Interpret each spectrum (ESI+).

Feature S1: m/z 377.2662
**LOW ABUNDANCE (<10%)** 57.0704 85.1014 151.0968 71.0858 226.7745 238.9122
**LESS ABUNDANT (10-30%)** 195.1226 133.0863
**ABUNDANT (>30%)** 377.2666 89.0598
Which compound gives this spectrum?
Tentatively the lipid MG 18:2 (C21H38O4, [M+Na]+). This ion alone may not settle the call. (p = 0.62). Elutes at 7.5 min.
Fragment ions: 57.0704 C4H9+; 71.0858 C5H11+; 85.1014 C6H13+; 151.0968 C6H15O4+; 377.2666 C21H38NaO4+ (precursor)

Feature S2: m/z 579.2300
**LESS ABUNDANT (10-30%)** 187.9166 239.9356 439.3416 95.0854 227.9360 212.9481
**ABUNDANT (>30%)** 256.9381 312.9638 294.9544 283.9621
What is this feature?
Small ions: 95.0854 C7H11+. Elutes at 7.2 min.

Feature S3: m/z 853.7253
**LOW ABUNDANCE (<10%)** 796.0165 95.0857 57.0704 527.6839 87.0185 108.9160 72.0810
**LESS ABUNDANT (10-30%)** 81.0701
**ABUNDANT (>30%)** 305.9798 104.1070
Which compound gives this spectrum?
Ion formula probably C53H98NaO6+. This ion alone may not settle the call. Much of the strong signal is not assigned to this ion. Elutes at 9.2 min.

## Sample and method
Organism or sample type: Mus musculus
Mass spectrometer: Q Exactive
Preparation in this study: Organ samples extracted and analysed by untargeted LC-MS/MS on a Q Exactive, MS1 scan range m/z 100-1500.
Sex: female
Material: lung
Data set: ABX 3D Mouse Plates 22-28
